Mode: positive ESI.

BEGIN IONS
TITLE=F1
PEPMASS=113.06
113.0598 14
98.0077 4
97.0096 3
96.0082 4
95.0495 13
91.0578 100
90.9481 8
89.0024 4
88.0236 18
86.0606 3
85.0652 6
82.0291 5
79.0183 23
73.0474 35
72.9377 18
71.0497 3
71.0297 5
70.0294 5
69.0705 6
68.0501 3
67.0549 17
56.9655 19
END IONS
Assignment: Fragments with one fitting formula: 95.0495 C6H7O+, 85.0652 C5H9O+, 82.0291 C4H4NO+, 69.0705 C5H9+, 67.0549 C5H7+. No formula scored well. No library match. RT = 380 s

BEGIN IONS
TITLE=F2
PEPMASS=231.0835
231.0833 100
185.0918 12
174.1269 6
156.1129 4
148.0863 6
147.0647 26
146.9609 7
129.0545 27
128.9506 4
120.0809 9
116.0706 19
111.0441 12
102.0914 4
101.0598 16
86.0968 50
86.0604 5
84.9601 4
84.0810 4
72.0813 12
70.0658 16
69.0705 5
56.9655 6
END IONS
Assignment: Fragments with one fitting formula: 101.0598 C5H9O2+, 84.0810 C5H10N+, 69.0705 C5H9+. No formula scored well. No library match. RT = 485 s

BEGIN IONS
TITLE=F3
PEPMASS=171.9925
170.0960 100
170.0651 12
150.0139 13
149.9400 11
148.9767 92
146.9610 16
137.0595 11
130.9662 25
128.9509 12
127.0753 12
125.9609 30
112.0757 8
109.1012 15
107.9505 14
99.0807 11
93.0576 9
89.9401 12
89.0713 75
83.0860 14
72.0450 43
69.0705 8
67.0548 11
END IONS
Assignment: No formula scored well. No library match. RT = 449 s

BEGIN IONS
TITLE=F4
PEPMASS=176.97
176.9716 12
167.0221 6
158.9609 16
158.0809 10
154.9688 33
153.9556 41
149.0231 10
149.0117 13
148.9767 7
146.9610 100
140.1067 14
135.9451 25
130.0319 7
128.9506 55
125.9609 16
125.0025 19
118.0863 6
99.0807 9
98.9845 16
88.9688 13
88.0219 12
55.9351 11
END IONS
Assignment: Likely inorganic or metal-containing ion. RT = 375 s

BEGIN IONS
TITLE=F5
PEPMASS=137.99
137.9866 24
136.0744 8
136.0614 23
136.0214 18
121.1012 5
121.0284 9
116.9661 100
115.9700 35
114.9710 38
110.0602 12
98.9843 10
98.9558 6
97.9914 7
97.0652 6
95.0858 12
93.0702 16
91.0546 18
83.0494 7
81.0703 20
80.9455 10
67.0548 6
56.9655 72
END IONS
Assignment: No formula scored well. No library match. RT = 451 s

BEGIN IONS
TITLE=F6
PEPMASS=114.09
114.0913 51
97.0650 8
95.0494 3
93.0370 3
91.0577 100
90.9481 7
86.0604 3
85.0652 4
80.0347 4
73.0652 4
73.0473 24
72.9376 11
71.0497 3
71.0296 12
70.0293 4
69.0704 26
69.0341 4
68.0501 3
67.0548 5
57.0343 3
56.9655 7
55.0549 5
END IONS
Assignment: Fragments with one fitting formula: 97.0650 C6H9O+, 69.0704 C5H9+, 67.0548 C5H7+. No formula scored well. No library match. RT = 452 s

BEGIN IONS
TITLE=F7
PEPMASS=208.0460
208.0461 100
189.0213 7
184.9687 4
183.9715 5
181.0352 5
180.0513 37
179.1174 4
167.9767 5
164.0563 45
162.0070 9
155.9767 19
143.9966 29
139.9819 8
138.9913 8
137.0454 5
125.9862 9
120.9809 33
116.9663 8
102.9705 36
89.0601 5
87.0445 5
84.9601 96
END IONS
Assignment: No formula scored well. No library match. RT = 354 s

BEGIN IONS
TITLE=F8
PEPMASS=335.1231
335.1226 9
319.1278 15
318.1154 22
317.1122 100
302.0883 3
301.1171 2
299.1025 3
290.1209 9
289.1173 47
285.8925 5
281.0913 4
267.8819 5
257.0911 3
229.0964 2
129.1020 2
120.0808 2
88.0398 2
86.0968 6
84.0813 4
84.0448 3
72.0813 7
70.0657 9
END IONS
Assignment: Fragments with one fitting formula: 86.0968 C5H12N+, 72.0813 C4H10N+, 70.0657 C4H8N+. No formula scored well. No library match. RT = 471 s

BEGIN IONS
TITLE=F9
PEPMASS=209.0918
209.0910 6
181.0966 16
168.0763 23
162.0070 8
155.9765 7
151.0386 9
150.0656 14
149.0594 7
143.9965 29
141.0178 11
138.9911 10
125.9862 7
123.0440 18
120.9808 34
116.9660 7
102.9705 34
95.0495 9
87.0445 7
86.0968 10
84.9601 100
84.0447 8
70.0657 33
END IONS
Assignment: Fragments with one fitting formula: 123.0440 C7H7O2+, 95.0495 C6H7O+, 87.0445 C4H7O2+, 86.0968 C5H12N+, 84.0447 C4H6NO+, 70.0657 C4H8N+. Commonly read as 70.0657 (proline immonium), though other structures fit. No formula scored well. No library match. RT = 481 s

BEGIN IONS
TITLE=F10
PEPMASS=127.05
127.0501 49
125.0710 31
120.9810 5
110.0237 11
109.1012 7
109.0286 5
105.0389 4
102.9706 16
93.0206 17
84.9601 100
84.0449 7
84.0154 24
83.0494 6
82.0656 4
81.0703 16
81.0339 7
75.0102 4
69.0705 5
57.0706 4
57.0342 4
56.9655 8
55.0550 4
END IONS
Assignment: Fragments with one fitting formula: 110.0237 C5H4NO2+, 84.0449 C4H6NO+, 83.0494 C5H7O+, 81.0339 C5H5O+. No formula scored well. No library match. RT = 366 s

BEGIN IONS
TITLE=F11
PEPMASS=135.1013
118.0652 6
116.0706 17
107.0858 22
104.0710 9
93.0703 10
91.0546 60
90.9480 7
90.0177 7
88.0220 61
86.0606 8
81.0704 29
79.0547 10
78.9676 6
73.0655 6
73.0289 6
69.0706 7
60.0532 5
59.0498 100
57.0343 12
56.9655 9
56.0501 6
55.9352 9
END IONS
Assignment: Fragments with one fitting formula: 104.0710 C4H10NO2+, 73.0655 C4H9O+, 69.0706 C5H9+, 59.0498 C3H7O+, 56.0501 C3H6N+. No formula scored well. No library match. RT = 314 s

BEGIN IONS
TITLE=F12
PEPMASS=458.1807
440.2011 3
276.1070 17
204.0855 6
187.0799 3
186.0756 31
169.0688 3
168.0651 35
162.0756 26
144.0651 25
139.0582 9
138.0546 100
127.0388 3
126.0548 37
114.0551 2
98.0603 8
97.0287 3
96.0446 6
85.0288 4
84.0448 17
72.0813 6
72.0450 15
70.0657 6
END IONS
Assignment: Fragments with one fitting formula: 98.0603 C5H8NO+, 96.0446 C5H6NO+, 84.0448 C4H6NO+, 72.0813 C4H10N+, 72.0450 C3H6NO+, 70.0657 C4H8N+. Commonly read as 84.0448 (glutamate or glutamine fragment), though other structures fit. No formula scored well. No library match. RT = 464 s

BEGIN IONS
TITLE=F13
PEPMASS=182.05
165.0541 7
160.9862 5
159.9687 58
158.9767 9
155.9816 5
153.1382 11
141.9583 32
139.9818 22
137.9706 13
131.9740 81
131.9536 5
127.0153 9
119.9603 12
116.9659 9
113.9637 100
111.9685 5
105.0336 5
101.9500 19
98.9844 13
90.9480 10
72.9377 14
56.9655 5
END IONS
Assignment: Likely iron adduct ion: FeC7H14N2+. RT = 460 s

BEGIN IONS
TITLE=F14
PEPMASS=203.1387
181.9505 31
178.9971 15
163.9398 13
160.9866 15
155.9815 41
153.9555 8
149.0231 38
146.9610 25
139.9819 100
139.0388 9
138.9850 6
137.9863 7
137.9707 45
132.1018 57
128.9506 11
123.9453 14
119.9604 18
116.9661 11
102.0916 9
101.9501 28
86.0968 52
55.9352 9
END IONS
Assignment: Fragments with one fitting formula: 102.0916 C5H12NO+, 86.0968 C5H12N+. Commonly read as 86.0968 (leucine or isoleucine immonium), though other structures fit. No formula scored well. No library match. RT = 475 s

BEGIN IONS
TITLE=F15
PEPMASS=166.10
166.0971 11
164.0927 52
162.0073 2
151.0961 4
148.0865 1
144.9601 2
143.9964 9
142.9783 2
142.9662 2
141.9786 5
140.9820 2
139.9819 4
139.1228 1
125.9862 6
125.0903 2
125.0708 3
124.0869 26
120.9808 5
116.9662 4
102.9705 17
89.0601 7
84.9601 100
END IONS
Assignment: No formula scored well. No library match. RT = 325 s

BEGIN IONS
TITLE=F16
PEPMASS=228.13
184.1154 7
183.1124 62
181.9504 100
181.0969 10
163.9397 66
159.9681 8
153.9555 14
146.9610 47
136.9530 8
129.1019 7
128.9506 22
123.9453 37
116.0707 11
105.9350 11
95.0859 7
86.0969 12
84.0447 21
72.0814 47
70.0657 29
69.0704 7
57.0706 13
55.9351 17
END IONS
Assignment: Fragments with one fitting formula: 116.0707 C5H10NO2+. No formula scored well. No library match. RT = 468 s

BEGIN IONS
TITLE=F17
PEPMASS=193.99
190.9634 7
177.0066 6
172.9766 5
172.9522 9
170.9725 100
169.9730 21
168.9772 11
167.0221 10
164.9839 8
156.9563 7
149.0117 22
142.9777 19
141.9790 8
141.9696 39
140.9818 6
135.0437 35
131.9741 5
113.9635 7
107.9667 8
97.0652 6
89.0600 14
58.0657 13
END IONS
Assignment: Likely inorganic or metal-containing ion. RT = 388 s

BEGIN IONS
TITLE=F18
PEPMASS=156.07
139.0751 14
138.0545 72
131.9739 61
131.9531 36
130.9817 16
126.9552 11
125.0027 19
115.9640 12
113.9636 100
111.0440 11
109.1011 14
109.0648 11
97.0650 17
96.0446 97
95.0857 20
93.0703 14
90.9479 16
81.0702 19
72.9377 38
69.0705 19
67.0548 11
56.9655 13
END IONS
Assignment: Fragments with one fitting formula: 109.1011 C8H13+, 95.0857 C7H11+, 93.0703 C7H9+, 81.0702 C6H9+. No formula scored well. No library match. RT = 408 s

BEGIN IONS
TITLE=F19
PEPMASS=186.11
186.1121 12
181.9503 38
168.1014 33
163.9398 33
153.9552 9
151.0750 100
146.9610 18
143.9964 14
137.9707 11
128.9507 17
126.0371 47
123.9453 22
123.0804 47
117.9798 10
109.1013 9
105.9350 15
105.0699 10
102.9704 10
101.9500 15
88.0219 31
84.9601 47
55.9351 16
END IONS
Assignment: No formula scored well. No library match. RT = 483 s

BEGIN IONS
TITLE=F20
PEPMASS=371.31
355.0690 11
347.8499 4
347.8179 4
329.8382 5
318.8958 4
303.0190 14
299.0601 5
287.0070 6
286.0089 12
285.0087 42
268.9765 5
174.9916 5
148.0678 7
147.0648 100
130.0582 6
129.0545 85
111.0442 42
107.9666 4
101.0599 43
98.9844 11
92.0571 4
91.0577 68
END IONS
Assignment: Fragments with one fitting formula: 111.0442 C6H7O2+, 101.0599 C5H9O2+. No formula scored well. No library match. RT = 393 s

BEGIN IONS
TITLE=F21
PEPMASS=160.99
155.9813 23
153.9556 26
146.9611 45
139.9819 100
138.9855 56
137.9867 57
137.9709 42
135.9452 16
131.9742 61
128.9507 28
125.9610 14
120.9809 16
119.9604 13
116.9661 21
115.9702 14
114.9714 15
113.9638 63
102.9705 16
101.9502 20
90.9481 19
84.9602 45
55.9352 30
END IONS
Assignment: Likely inorganic or metal-containing ion. RT = 350 s

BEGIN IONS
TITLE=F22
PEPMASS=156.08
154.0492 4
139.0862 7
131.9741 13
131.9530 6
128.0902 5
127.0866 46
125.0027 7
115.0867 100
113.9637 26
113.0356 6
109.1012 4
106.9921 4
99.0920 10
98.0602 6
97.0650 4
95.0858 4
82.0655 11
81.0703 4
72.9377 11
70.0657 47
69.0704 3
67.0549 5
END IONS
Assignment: Fragments with one fitting formula: 82.0655 C5H8N+. No formula scored well. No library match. RT = 328 s

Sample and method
Sample origin: Nostoc punctiforme
MS platform: Q Exactive
Preparation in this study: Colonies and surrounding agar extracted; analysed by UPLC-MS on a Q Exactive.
Study design: Nostoc punctiforme wild type and a pks2 knockout mutant were grown on nitrogen-replete (BG11) and nitrogen-free (BG110) agar. Colonies and surrounding agar were extracted to compare metabolite profiles between mutant and wild type.
Strain: ATCC 29133 (PCC 73102)
Medium: BG110 agar (no nitrogen)
Genotype: pks2 knockout
Extract: colony and surrounding agar
Title: Nostoc punctiforme ATCC 29133
Repository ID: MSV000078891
